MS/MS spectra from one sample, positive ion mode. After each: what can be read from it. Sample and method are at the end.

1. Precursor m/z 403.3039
91.8946:3 109.1011:6[C8H13+] 121.1020:6[C9H13+] 122.9370:3 123.0415:7 123.0806:6[C8H11O+] 123.1168:9[C9H15+] 149.0597:17[C9H9O2+] 177.1617:4 197.0797:7 197.9374:4 205.7594:4 250.0531:3 255.1184:6 283.2630:100[C18H35O2+ (C4H8O4 lost)] 284.2660:38 329.1642:4 329.1836:4 342.1799:8 342.6525:3 343.1801:71 347.1393:7 361.1908:7 367.8565:4 385.2140:5 385.3089:8
Assignment: Best ion formula, uncertain: C22H43O6+. A better scan would help confirm this. (p = 0.79). It comes off at 21.8 min.
Structure candidates for C22H42O6 [M+H]+, most likely first: Span 40, CCCCCCCCCCCCCCCC(=O)OCC(O)C1OCC(O)C1O 12%; 2-[2-(2-hexadecanoyloxyethoxy)ethoxy]acetic acid, CCCCCCCCCCCCCCCC(=O)OCCOCCOCC(=O)O 3%; other 85%

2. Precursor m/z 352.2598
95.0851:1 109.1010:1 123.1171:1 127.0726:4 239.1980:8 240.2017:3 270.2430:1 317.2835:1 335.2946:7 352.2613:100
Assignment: The ion is C22H35NNaO+. This ion alone may not settle the call. It comes off at 21.9 min.

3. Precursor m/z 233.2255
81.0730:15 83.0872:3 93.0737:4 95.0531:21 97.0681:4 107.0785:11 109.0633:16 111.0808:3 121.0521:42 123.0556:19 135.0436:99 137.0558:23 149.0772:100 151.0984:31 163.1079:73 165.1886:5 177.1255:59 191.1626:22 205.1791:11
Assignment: The ion is C17H29+. A better scan would help confirm this. Some main peaks are unassigned, so the spectrum may be mixed. It comes off at 22.0 min.

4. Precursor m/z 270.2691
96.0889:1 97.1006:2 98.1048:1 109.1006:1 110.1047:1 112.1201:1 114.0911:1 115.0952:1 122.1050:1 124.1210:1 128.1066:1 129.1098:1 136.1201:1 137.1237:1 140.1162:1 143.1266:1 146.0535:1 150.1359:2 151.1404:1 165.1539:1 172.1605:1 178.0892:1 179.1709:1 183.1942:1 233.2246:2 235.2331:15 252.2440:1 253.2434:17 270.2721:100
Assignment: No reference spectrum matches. No confident formula. Neutral losses: NH3 to 253.2434, H2O + NH3 to 235.2331. It comes off at 22.1 min.

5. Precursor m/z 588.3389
152.0067:26[C3H3N3NaO3+] 219.1744:22[C15H23O+ (piece *Cc1cc(C(C)(C)C)c(O)c(C(C)(C)C)c1)] 241.1563:7[C15H22NaO+] 370.1737:52[C18H25N3NaO4+] 588.3408:100[C33H47N3NaO5+ precursor]
Assignment: [M+Na]+ of C33H47N3O5, probably CC(C)(C)c1cc(Cn2c(=O)[nH]c(=O)n(Cc3cc(C(C)(C)C)c(O)c(C(C)(C)C)c3)c2=O)cc(C(C)(C)C)c1O. (p = 0.75). It comes off at 22.6 min.
Structure candidates for C33H47N3O5 [M+Na]+, most likely first: CC(C)(C)c1cc(Cn2c(=O)[nH]c(=O)n(Cc3cc(C(C)(C)C)c(O)c(C(C)(C)C)c3)c2=O)cc(C(C)(C)C)c1O 75%; other 25%

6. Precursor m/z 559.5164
95.0853:14[C7H11+] 119.0850:6[C9H11+] 121.1014:7[C9H13+] 123.1163:6[C9H15+] 133.1014:7[C10H13+] 147.1168:5[C11H15+] 149.1307:6 161.1337:5 173.1330:5[C13H17+] 175.1473:7[C13H19+] 187.1481:5[C14H19+] 195.0266:5 203.1790:11[C15H23+] 245.2267:12[C18H29+] 263.2377:11[C18H31O+] 266.8322:4 280.2647:7[C18H34NO+] 318.2888:5 329.2881:4 333.2977:4 388.3600:5 399.3604:16[C28H47O+ (C8H20N2O lost)] 402.3731:26[C27H48NO+ (C9H19NO lost)] 408.2372:5 413.3752:9 416.3885:53[C28H50NO+ (C8H17NO lost)] 430.4058:30[C29H52NO+ (C7H15NO lost)] 444.4228:13 475.8276:5 492.8706:4 507.4578:15 508.5114:4 524.4821:53[C36H62NO+ (H2O + NH3 lost)] 525.4661:73 542.4924:100[C36H64NO2+ (NH3 lost)] 559.5242:8[C36H67N2O2+ precursor]
Assignment: Best ion formula, uncertain: C36H67N2O2+. (p = 0.81). It comes off at 23.2 min.

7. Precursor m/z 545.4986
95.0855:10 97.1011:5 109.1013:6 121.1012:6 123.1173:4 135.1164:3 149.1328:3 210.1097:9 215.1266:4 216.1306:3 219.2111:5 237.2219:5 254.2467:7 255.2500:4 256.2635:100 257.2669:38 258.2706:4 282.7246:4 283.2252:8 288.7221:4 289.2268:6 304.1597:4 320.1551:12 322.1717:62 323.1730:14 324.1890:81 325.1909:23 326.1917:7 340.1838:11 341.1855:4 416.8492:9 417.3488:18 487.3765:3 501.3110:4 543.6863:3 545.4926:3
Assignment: Best ion formula, uncertain: C33H66N2NaO2+. This ion alone may not settle the call. Some main peaks are unassigned, so the spectrum may be mixed. It comes off at 23.6 min.

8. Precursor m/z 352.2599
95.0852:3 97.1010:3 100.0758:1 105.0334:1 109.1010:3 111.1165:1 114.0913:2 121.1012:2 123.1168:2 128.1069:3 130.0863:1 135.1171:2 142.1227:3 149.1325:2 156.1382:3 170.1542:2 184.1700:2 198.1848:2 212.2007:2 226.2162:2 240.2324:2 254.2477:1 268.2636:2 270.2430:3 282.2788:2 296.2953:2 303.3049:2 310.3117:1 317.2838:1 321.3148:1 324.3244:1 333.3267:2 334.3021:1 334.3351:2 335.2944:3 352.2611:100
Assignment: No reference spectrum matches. No confident formula. Fragments with one fitting formula: 170.1542 C10H20NO+, 156.1382 C9H18NO+, 149.1325 C11H17+, 142.1227 C8H16NO+, 135.1171 C10H15+, 130.0863 C6H12NO2+, 128.1069 C7H14NO+, 123.1168 C9H15+, 121.1012 C9H13+, 114.0913 C6H12NO+, 111.1165 C8H15+, 109.1010 C8H13+, 100.0758 C5H10NO+, 97.1010 C7H13+, 95.0852 C7H11+. It comes off at 23.7 min.

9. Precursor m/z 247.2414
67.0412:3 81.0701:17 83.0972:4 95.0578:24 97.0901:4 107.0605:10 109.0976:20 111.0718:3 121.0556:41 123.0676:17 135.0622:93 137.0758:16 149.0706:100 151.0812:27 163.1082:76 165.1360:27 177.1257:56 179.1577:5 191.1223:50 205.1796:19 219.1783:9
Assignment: The ion is C18H31+. A better scan would help confirm this. Some main peaks are unassigned, so the spectrum may be mixed. It comes off at 24.1 min.

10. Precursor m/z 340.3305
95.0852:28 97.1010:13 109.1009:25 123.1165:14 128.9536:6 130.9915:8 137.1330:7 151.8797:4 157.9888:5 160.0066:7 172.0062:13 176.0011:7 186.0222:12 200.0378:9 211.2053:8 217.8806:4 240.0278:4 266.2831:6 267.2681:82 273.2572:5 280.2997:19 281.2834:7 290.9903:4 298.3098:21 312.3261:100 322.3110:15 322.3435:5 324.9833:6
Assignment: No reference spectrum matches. Ranked ion formulas (unconfirmed): C20H42N3O+, score 0.42. Fragments with one fitting formula: 137.1330 C10H17+, 123.1165 C9H15+, 109.1009 C8H13+, 97.1010 C7H13+, 95.0852 C7H11+. It comes off at 24.3 min.

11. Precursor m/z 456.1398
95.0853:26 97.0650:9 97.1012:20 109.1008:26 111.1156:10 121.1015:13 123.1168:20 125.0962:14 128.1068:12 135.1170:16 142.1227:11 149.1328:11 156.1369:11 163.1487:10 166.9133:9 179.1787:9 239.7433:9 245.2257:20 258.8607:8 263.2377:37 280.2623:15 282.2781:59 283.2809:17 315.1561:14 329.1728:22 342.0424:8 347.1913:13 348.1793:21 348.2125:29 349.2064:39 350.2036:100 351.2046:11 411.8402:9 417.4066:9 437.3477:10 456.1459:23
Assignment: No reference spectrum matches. No confident formula. Fragments with one fitting formula: 163.1487 C12H19+, 149.1328 C11H17+, 142.1227 C8H16NO+, 135.1170 C10H15+, 125.0962 C8H13O+, 123.1168 C9H15+, 121.1015 C9H13+, 109.1008 C8H13+, 97.1012 C7H13+, 97.0650 C6H9O+, 95.0853 C7H11+. It comes off at 24.9 min.

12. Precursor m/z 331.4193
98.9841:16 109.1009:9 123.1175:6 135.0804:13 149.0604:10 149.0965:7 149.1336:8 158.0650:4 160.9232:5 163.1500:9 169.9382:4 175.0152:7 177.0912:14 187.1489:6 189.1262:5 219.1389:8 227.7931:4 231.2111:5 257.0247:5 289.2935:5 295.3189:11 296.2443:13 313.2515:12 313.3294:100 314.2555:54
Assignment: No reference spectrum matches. No confident formula. Fragments with one fitting formula: 123.1175 C9H15+, 109.1009 C8H13+. It comes off at 24.9 min.

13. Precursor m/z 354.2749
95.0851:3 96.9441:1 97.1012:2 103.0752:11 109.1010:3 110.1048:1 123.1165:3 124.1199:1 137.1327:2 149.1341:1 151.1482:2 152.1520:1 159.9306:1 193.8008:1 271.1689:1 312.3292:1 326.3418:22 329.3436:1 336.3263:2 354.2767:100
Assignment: The ion is C22H37NNaO+. This ion alone may not settle the call. It comes off at 25.0 min.

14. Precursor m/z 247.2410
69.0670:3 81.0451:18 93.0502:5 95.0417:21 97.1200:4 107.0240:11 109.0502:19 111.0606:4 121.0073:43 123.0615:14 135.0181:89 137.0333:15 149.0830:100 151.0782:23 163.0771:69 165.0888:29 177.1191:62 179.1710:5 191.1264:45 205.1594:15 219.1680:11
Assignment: The ion is C18H31+. A better scan would help confirm this. Some main peaks are unassigned, so the spectrum may be mixed. It comes off at 25.1 min.

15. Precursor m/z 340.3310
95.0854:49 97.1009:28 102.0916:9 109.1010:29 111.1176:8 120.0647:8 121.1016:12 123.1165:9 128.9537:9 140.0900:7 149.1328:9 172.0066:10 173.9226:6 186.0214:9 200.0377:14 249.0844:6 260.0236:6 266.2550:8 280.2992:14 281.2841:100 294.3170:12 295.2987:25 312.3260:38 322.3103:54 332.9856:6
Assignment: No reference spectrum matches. No confident formula. Fragments with one fitting formula: 123.1165 C9H15+, 121.1016 C9H13+, 111.1176 C8H15+, 109.1010 C8H13+, 102.0916 C5H12NO+, 97.1009 C7H13+, 95.0854 C7H11+. It comes off at 25.5 min.

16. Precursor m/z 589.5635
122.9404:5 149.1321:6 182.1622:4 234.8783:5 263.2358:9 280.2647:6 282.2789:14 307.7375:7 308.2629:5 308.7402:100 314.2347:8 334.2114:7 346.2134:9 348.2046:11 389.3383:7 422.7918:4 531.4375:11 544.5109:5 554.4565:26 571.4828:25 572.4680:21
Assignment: Best ion formula, uncertain: C38H73N2O2+. A better scan would help confirm this. It comes off at 25.6 min.

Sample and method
Species: Homo sapiens
Acquired on: LTQ Orbitrap Velos
Material: Calu-3 2B4 cells
Treatment: MERS-CoV expressing RFP infection
Time: 18 hours
Method: lipidomics, positive mode
Data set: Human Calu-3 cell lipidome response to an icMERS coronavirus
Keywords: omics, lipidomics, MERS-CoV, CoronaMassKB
